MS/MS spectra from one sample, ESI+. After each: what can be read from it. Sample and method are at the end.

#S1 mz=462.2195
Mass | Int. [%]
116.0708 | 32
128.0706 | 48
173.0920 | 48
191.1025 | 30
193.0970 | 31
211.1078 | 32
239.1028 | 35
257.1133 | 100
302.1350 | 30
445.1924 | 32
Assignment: Tentative composition C18H32N5O9+. It comes off at 1.2 min.
Peaks:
116.0708 = C5H10NO2+
128.0706 = C6H10NO2+
173.0920 = C7H13N2O3+
191.1025 = C7H15N2O4+
193.0970 = C10H13N2O2+
211.1078 = C10H15N2O3+
239.1028 = C11H15N2O4+
257.1133 = C11H17N2O5+
302.1350 = C12H20N3O6+
445.1924 = C18H29N4O9+
Structure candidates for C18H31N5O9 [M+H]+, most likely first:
CC(O)C(=O)NC(C)C(=O)NC(CCC(=O)NC(CCCC(N)C(=O)O)C(=O)O)C(N)=O (in silico), p=11%
none of these, p=89%

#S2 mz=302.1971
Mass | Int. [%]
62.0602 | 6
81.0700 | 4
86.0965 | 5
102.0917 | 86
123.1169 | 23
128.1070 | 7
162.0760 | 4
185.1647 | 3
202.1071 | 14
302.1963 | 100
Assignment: Tentatively CC1(C)CC(OC(=O)CCC(=O)O)CC(C)(C)N1CCO or a related isomer (C15H27NO5, [M+H]+). It comes off at 1.2 min.
Peaks:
62.0602 = C2H8NO+
81.0700 = C6H9+
86.0965 = C5H12N+
102.0917 = C5H12NO+
123.1169 = C9H15+
128.1070 = C7H14NO+
162.0760 = C6H12NO4+
202.1071 = C9H16NO4+
302.1963 = precursor
Structure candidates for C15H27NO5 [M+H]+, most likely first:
CC1(C)CC(OC(=O)CCC(=O)O)CC(C)(C)N1CCO, p=37%
CC1(C)CC(O)CC(C)(C)N1CCOC(=O)CCC(=O)O, p=5%
CCON1C(C)(C)CC(OC(=O)CCC(=O)O)CC1(C)C, p=4%
CC(O)N1C(C)(C)CC(OC(=O)CCC(=O)O)CC1(C)C, p=3%
none of these, p=51%

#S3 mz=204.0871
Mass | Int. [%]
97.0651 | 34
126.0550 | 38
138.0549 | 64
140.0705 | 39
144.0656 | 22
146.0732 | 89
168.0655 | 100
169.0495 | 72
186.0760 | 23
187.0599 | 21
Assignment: C8H14NO5+; most likely C8H13NO5 as [M+H]+. No structure assigned. It comes off at 1.2 min.
Peaks:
97.0651 = C6H9O+
126.0550 = C6H8NO2+
138.0549 = C7H8NO2+
140.0705 = C7H10NO2+
144.0656 = C6H10NO3+
168.0655 = C8H10NO3+
169.0495 = C8H9O4+
186.0760 = C8H12NO4+
187.0599 = C8H11O5+

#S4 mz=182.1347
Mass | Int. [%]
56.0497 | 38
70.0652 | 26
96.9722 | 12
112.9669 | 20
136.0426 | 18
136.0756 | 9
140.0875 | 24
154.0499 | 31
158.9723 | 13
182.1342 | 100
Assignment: Losses from the precursor: C3H6 to 140.0875. Formula: undetermined. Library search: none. It comes off at 1.2 min.

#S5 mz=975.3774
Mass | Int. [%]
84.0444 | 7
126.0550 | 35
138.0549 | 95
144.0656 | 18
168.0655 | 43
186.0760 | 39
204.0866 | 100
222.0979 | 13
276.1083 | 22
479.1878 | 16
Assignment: Tentatively CC(=O)NC1C(O)OC(CO)C(OC2OC(CO)C(OC3OC(CO)C(OC4OC(CO)C(O)C(OC(C)C(=O)O)C4NC(C)=O)C(O)C3NC(C)=O)C(OC(C)C(=O)O)C2NC(C)=O)C1O or a related isomer (C38H62N4O25, [M+H]+). Class: Organooxygen compounds. It comes off at 1.2 min.
Peaks:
84.0444 = C4H6NO+
126.0550 = C6H8NO2+
138.0549 = C7H8NO2+
144.0656 = C6H10NO3+
168.0655 = C8H10NO3+
186.0760 = C8H12NO4+
204.0866 = C8H14NO5+
222.0979 = C8H16NO6+
276.1083 = C11H18NO7+
Structure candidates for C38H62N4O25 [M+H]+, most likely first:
CC(=O)NC1C(O)OC(CO)C(OC2OC(CO)C(OC3OC(CO)C(OC4OC(CO)C(O)C(OC(C)C(=O)O)C4NC(C)=O)C(O)C3NC(C)=O)C(OC(C)C(=O)O)C2NC(C)=O)C1O, p=16%
opyranose, CC(=O)NC1C(OC2C(CO)OC(OC3C(CO)OC(OC4C(CO)OC(O)C(NC(C)=O)C4OC(C)C(=O)O)C(NC(C)=O)C3O)C(NC(C)=O)C2OC(C)C(=O)O)OC(CO)C(O)C1O, p=16%
CC(=O)NC1C(O)OC(CO)C(OC2OC(CO)C(OC3OC(CO)C(OC4OC(CO)C(O)C(OC(=O)C(C)O)C4NC(C)=O)C(O)C3NC(C)=O)C(OC(=O)C(C)O)C2NC(C)=O)C1O, p=9%
none of these, p=59%

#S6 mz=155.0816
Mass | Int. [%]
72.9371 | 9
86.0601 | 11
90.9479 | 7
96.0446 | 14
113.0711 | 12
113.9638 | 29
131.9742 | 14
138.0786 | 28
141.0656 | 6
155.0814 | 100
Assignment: C7H11N2O2+; most likely C7H10N2O2 as [M+H]+. No structure assigned. It comes off at 1.2 min.
Peaks:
86.0601 = C4H8NO+
96.0446 = C5H6NO+
113.0711 = C5H9N2O+
138.0786 = C7H10N2O+•
141.0656 = C6H9N2O2+
155.0814 = precursor

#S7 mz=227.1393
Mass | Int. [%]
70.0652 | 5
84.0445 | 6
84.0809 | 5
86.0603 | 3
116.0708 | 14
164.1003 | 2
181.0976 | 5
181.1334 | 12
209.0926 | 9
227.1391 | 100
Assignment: C11H19N2O3+; most likely C11H18N2O3 as [M+H]+. No structure assigned. Class: Carboxylic acids and derivatives. It comes off at 1.3 min.
Peaks:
70.0652 = C4H8N+
84.0445 = C4H6NO+
84.0809 = C5H10N+
86.0603 = C4H8NO+
116.0708 = C5H10NO2+
181.0976 = C9H13N2O2+
181.1334 = C10H17N2O+
227.1391 = precursor
Structure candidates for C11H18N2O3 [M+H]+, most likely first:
1-(piperidine-2-carbonyl)pyrrolidine-2-carboxylic acid, O=C(O)C1CCCN1C(=O)C1CCCCN1, p=12%
none of these, p=88%

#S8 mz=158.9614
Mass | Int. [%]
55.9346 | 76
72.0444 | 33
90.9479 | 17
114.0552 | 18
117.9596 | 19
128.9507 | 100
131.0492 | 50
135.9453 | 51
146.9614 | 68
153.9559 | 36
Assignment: Reads as inorganic or metal-containing ion. It comes off at 1.3 min.

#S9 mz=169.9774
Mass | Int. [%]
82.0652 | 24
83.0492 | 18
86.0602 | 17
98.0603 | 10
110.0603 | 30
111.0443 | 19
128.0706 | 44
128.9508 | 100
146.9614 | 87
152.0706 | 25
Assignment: Reads as iron adduct ion (FeC4H6N2O2+). It comes off at 1.3 min.

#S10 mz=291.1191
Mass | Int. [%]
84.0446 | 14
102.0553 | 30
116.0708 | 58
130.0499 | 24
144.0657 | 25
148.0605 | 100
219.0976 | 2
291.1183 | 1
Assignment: Tentatively CC(O)C(=O)NC(C)C(=O)NC(CCC(=O)O)C(=O)O or a related isomer (C11H18N2O7, [M+H]+). Class: Carboxylic acids and derivatives. It comes off at 1.3 min.
Peaks:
84.0446 = C4H6NO+
102.0553 = C4H8NO2+
116.0708 = C5H10NO2+
130.0499 = C5H8NO3+
144.0657 = C6H10NO3+
148.0605 = C5H10NO4+
291.1183 = precursor
Structure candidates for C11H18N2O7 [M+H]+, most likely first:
CC(O)C(=O)NC(C)C(=O)NC(CCC(=O)O)C(=O)O, p=69%
none of these, p=31%

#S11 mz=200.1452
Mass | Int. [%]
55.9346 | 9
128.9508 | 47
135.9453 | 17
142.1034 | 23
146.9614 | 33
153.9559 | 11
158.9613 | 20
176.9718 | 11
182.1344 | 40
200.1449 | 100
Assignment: Losses from the precursor: H2O to 182.1344. Formula: undetermined. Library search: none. It comes off at 1.3 min.

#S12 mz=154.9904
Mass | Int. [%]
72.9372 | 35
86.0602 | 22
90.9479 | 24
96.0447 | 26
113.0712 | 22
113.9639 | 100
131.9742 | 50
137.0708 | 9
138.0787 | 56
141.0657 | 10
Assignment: Reads as iron adduct ion (FeC4H7N2O+). It comes off at 1.3 min.

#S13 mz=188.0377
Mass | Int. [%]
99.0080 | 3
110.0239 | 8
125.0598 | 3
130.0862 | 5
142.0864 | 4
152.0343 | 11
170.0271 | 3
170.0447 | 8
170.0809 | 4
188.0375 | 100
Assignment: Tentative composition C7H10NO3S+. It comes off at 1.3 min.
Peaks:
99.0080 = C4H3O3+
110.0239 = C5H4NO2+
125.0598 = C7H9O2+
152.0343 = C7H6NO3+
170.0271 = C7H8NO2S+
188.0375 = precursor

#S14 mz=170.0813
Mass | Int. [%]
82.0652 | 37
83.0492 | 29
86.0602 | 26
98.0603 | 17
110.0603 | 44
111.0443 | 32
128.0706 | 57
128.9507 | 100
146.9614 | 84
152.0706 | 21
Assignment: Ion formula C8H12NO3+; adduct and structure open. It comes off at 1.4 min.
Peaks:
82.0652 = C5H8N+
83.0492 = C5H7O+
86.0602 = C4H8NO+
98.0603 = C5H8NO+
110.0603 = C6H8NO+
111.0443 = C6H7O2+
128.0706 = C6H10NO2+
152.0706 = C8H10NO2+

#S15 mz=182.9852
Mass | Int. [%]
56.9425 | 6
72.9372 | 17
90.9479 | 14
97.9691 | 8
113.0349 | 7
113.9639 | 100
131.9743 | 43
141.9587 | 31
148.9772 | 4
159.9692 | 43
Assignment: Reads as inorganic or metal-containing ion. It comes off at 1.6 min.

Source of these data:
Organism listed for the study: Cyanobacteria
MS platform: Q Exactive
Study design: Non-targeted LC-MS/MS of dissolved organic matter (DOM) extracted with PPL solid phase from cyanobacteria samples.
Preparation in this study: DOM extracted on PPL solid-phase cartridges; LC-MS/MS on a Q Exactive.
Extract: PPL solid phase extraction
Material: dissolved organic matter PPL extract
Title: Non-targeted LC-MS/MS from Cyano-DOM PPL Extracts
